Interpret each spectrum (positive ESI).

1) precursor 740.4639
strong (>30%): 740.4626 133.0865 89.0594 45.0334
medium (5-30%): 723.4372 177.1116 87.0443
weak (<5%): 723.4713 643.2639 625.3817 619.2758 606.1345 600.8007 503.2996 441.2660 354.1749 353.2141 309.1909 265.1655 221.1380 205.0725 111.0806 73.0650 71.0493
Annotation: Tentatively HO-PEG16-OH, OCCOCCOCCOCCOCCOCCOCCOCCOCCOCCOCCOCCOCCOCCOCCOCCO (C32H66O17, [M+NH4]+).
Ranked candidates for C32H66O17 [M+NH4]+: HO-PEG16-OH, OCCOCCOCCOCCOCCOCCOCCOCCOCCOCCOCCOCCOCCOCCOCCOCCO 62% | none of these 38%
Assigned peaks: m/z 740.4626 C32H70NO17+ precursor | m/z 723.4372 C32H67O17+ (NH3 lost) | m/z 309.1909 C14H29O7+ | m/z 221.1380 C10H21O5+ | m/z 177.1116 C8H17O4+ | m/z 133.0865 C6H13O3+ | m/z 89.0594 C4H9O2+ | m/z 87.0443 C4H7O2+ | m/z 71.0493 C4H7O+ | m/z 45.0334 C2H5O+

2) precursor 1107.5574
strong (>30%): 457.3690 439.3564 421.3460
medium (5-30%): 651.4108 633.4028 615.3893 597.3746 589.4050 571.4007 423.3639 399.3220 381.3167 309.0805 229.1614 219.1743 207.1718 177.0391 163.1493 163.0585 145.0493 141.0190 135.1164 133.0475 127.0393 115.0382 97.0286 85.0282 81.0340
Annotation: [M+H]+ of C53H86O24; a weak lead is CC1(C)CC2C3=CCC4C5(C)CCC(OC6OC(C(=O)O)C(O)C(O)C6OC6OC(CO)C(O)C(O)C6O)C(C)(CO)C5CCC4(C)C3(C)CCC2(C)C(OC2OCC(O)C(O)C2OC2OC(CO)C(O)C(O)C2O)C1O or something close to it.
Ranked candidates for C53H86O24 [M+H]+: Soyasaponin A2, CC1(C)CC2C3=CCC4C5(C)CCC(OC6OC(C(=O)O)C(O)C(O)C6OC6OC(CO)C(O)C(O)C6O)C(C)(CO)C5CCC4(C)C3(C)CCC2(C)C(OC2OCC(O)C(OC3OC(CO)C(O)C(O)C3O)C2O)C1O 24% | CC1(C)CC2C3=CCC4C5(C)CCC(OC6OC(C(=O)O)C(O)C(O)C6OC6OC(CO)C(O)C(O)C6OC6OC(CO)C(O)C(O)C6O)C(C)(CO)C5CCC4(C)C3(C)CCC2(C)C(OC2OCC(O)C(O)C2O)C1O 10% | CC1(C)CC2C3=CCC4C5(C)CCC(OC6OC(C(=O)O)C(O)C(O)C6OC6OC(CO)C(O)C(O)C6O)C(C)(CO)C5CCC4(C)C3(C)CCC2(C)C(OC2OCC(O)C(O)C2OC2OC(CO)C(O)C(O)C2O)C1O 9% | none of these 57%
Assigned peaks: m/z 651.4108 C36H59O10+ | m/z 615.3893 C36H55O8+ | m/z 439.3564 C30H47O2+ | m/z 421.3460 C30H45O+ | m/z 219.1743 C15H23O+ | m/z 177.0391 C6H9O6+ | m/z 145.0493 C6H9O4+ | m/z 141.0190 C6H5O4+ | m/z 135.1164 C10H15+ | m/z 127.0393 C6H7O3+ | m/z 115.0382 C5H7O3+ | m/z 97.0286 C5H5O2+ | m/z 85.0282 C4H5O2+ | m/z 81.0340 C5H5O+

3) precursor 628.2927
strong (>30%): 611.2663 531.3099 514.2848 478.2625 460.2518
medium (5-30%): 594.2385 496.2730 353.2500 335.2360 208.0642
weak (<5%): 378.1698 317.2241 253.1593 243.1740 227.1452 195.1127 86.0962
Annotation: Ion formula probably C26H50N3O10S2+. Another ion of the same compound would help confirm this.
Assigned peaks: m/z 611.2663 C26H47N2O10S2+ (NH3 lost) | m/z 531.3099 C26H47N2O7S+ (H3NO3S lost) | m/z 460.2518 C18H42N3O6S2+ | m/z 353.2500 C21H37O2S+ | m/z 208.0642 C7H14NO4S+

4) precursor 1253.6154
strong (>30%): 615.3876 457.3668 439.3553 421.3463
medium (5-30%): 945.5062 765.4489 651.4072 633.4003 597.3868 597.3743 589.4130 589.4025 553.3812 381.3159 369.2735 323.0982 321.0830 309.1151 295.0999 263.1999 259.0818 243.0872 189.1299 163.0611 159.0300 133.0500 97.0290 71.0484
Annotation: C59H97O28+; most likely C59H96O28 as [M+H]+. No structure assigned.

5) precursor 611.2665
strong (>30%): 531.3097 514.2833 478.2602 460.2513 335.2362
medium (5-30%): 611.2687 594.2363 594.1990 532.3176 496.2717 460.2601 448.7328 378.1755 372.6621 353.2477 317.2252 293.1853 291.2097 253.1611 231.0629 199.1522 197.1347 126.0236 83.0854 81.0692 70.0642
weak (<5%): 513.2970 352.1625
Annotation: C26H47N2O10S2+; most likely C26H43NO10S2 as [M+NH4]+. No structure assigned.
Ranked candidates for C26H43NO10S2 [M+NH4]+: CC(CCC(=O)NCCS(=O)(=O)O)C1CCC2C3C(=O)CC4CC(OS(=O)(=O)O)CCC4(C)C3CC(O)C12C (in silico) 11% | CC(CCC(=O)NCCS(=O)(=O)O)C1CCC2C3C(O)CC4CC(=O)CCC4(C)C3CC(OS(=O)(=O)O)C12C (in silico) 3% | none of these 86%
Assigned peaks: m/z 611.2687 C26H47N2O10S2+ precursor | m/z 531.3097 C26H47N2O7S+ (SO3 lost) | m/z 514.2833 C26H44NO7S+ (H3NO3S lost) | m/z 460.2601 C22H40N2O6S+• | m/z 378.1755 C16H28NO9+ | m/z 317.2252 C16H33N2O2S+ | m/z 293.1853 C16H25N2O3+ | m/z 291.2097 C14H31N2O2S+ | m/z 253.1611 C15H25OS+ | m/z 231.0629 C9H15N2OS2+ | m/z 199.1522 C12H23S+ | m/z 83.0854 C6H11+ | m/z 81.0692 C6H9+ | m/z 70.0642 C4H8N+

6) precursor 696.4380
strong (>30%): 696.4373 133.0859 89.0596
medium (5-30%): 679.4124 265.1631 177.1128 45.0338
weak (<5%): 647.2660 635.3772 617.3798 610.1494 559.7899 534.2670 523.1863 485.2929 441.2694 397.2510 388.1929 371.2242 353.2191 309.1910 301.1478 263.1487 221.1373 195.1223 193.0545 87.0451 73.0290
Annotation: [M+NH4]+ of C30H62O16, probably HO-PEG15-OH, OCCOCCOCCOCCOCCOCCOCCOCCOCCOCCOCCOCCOCCOCCOCCO. Likely class: Organooxygen compounds.
Ranked candidates for C30H62O16 [M+NH4]+: HO-PEG15-OH, OCCOCCOCCOCCOCCOCCOCCOCCOCCOCCOCCOCCOCCOCCOCCO 71% | none of these 29%
Assigned peaks: m/z 696.4373 C30H66NO16+ precursor | m/z 679.4124 C30H63O16+ (NH3 lost) | m/z 309.1910 C14H29O7+ | m/z 263.1487 C12H23O6+ | m/z 221.1373 C10H21O5+ | m/z 195.1223 C8H19O5+ | m/z 177.1128 C8H17O4+ | m/z 133.0859 C6H13O3+ | m/z 89.0596 C4H9O2+ | m/z 73.0290 C3H5O2+ | m/z 45.0338 C2H5O+

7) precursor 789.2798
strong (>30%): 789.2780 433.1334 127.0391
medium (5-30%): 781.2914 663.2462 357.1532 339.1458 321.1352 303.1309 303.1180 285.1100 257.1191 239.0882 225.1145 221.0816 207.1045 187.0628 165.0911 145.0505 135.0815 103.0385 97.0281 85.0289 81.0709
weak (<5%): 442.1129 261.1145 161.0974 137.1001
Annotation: By mass alone: 165.0911 C10H13O2+, 145.0505 C7H5N4+, 127.0391 C6H7O3+, 103.0385 C4H7O3+, 97.0281 C5H5O2+.

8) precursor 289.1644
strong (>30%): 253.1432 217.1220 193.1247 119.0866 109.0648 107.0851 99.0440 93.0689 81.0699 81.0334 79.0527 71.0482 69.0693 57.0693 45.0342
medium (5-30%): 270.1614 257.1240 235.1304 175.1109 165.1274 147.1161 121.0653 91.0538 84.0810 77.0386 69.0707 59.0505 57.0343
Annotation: Precursor loses 2 H2O to 253.1432. By mass alone: 165.1274 C11H17O+, 109.0648 C7H9O+, 107.0851 C8H11+, 99.0440 C5H7O2+, 84.0810 C5H10N+, 81.0699 C6H9+, 81.0334 C5H5O+, 77.0386 C6H5+. Often a marker: 84.0810 (lysine or pipecolate immonium); isomers are possible.
